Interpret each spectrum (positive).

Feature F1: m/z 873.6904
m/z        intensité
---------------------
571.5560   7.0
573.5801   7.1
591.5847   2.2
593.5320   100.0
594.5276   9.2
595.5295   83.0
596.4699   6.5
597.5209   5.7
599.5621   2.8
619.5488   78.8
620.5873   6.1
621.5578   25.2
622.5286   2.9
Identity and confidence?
Tentative composition C55H94NaO6+. A better scan would help confirm this. Retention 26.3 min.

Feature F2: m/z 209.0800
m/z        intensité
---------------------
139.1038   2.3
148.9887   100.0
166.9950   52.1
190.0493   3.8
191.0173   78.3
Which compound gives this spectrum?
Tentative composition C11H13O4+. A better scan would help confirm this. Some main peaks are unassigned, so the spectrum may be mixed. Retention 26.4 min.

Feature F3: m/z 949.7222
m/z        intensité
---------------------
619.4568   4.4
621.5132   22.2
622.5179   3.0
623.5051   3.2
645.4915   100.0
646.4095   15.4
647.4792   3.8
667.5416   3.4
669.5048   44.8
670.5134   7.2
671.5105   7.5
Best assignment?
The ion is C61H98NaO6+. A better scan would help confirm this. Retention 26.5 min.

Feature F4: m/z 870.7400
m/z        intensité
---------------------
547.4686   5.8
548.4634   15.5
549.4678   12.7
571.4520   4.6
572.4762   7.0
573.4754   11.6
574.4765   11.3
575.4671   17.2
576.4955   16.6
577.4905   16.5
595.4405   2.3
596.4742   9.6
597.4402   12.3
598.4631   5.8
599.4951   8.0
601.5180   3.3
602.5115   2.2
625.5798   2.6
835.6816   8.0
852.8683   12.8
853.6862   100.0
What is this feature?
Tentative composition C55H98NO6+. What was isolated is the M+2 isotope of that ion. Retention 26.5 min.

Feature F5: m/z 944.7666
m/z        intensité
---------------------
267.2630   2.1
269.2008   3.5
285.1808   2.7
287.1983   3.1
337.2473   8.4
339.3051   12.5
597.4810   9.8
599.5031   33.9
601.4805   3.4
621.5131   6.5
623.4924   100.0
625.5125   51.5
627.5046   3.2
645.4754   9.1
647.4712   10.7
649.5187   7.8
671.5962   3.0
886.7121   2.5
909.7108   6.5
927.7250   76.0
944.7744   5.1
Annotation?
The ion is C61H102NO6+. Retention 26.6 min.

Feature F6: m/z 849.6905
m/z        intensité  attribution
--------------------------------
95.0853    1.8        C7H11+
97.1008    0.6
109.1010   1.2        C8H13+
121.1011   0.8        C9H13+
123.1168   1.0        C9H15+
135.1170   0.7
211.2059   0.8
237.2217   0.6
263.2372   1.9        C18H31O+
303.2294   1.4        C18H32NaO2+
545.4560   1.2        C35H61O4+
547.4723   17.6       C35H63O4+
548.4755   4.9
567.4385   1.5
569.4547   19.1
570.4578   5.5
571.4684   0.5
573.4880   5.2        C37H65O4+
574.4913   1.5
595.4702   6.4
596.4730   1.8
599.5035   7.1        C39H67O4+
600.5077   2.1
601.5190   0.8
621.4859   10.1       C39H66NaO4+
622.4897   3.1
623.5009   0.9
849.6935   100.0      C53H94NaO6+ precursor
Annotation?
Tentative composition C53H94NaO6+. Retention 26.7 min.

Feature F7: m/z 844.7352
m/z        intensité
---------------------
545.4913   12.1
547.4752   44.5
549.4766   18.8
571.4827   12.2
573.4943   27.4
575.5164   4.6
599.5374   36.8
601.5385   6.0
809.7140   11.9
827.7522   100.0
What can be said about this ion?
The ion is C53H98NO6+. Retention 26.7 min.

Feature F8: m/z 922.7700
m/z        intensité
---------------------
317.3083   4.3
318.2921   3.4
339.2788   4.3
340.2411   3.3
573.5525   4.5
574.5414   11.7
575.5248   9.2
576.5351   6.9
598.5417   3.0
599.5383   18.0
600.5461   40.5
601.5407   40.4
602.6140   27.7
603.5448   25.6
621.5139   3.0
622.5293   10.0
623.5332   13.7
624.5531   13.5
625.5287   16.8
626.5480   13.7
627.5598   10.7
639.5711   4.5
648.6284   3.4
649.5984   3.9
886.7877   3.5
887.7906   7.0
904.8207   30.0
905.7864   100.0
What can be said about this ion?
Tentative composition C59H102NO6+. What was isolated is the M+2 isotope of that ion. Retention 26.8 min.

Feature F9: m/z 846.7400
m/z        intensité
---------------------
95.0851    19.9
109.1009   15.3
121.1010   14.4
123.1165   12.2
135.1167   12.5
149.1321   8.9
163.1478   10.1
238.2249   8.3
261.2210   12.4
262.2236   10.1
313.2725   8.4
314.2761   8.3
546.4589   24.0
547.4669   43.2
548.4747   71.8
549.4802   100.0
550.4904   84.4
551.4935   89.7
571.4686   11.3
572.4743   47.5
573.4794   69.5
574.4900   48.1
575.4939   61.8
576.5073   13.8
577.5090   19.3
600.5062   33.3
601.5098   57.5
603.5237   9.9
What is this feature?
The ion is C53H98NO6+. What was isolated is the M+2 isotope of that ion. Retention 26.8 min.

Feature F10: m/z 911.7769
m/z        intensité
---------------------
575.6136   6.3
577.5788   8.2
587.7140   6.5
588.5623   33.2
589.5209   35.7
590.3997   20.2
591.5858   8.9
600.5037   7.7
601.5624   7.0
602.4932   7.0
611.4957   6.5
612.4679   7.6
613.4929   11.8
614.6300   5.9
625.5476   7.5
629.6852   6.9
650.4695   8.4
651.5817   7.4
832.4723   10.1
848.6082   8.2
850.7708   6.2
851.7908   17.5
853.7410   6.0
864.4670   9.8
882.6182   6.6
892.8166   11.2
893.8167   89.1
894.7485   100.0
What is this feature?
Tentative composition C57H103N2O6+. Another ion of the same compound would help confirm this. Retention 26.8 min.

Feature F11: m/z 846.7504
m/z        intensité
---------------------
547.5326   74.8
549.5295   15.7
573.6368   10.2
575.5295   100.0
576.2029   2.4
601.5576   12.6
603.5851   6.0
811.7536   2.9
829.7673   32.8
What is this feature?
Tentative composition C53H100NO6+. Retention 27.1 min.

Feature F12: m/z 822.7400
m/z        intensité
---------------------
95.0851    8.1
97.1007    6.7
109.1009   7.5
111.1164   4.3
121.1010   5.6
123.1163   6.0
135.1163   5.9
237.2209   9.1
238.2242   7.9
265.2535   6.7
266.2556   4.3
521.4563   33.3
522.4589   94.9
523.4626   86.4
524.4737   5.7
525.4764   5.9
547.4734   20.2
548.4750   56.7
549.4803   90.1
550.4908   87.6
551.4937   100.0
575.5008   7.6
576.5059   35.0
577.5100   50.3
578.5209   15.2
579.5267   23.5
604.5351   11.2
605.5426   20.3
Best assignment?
Tentative composition C51H98NO6+. What was isolated is the M+2 isotope of that ion. Retention 27.1 min.

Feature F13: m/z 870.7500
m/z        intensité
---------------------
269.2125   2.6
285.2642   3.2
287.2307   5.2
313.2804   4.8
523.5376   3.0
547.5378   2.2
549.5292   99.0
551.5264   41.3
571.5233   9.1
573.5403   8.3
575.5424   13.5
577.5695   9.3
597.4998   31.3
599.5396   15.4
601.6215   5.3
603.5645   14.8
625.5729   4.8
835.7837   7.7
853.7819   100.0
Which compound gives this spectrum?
Tentative composition C55H100NO6+. Retention 27.1 min.

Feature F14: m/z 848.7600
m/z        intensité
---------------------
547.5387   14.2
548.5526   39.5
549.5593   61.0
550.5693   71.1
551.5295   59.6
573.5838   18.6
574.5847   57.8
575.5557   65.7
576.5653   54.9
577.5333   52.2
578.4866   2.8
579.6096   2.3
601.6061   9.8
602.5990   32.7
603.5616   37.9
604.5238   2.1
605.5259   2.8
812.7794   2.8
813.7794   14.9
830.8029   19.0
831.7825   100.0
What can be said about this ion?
Tentative composition C53H100NO6+. What was isolated is the M+2 isotope of that ion. Retention 27.1 min.

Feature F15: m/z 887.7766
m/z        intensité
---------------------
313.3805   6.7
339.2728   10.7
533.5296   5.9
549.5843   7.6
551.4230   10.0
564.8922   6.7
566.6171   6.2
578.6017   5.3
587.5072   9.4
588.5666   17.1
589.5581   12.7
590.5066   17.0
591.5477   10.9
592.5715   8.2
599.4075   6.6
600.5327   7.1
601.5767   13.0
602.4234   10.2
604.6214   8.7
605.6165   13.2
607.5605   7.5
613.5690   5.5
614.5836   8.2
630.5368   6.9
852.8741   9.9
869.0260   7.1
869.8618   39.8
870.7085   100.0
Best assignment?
Tentative composition C55H103N2O6+. Another ion of the same compound would help confirm this. Retention 27.2 min.

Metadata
Instrument: LTQ Velos ETD
Study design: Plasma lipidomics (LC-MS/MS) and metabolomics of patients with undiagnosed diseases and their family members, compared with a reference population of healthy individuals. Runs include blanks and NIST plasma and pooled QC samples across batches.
Method: LC-MS/MS lipidomics, positive mode
Run type: pooled QC
Data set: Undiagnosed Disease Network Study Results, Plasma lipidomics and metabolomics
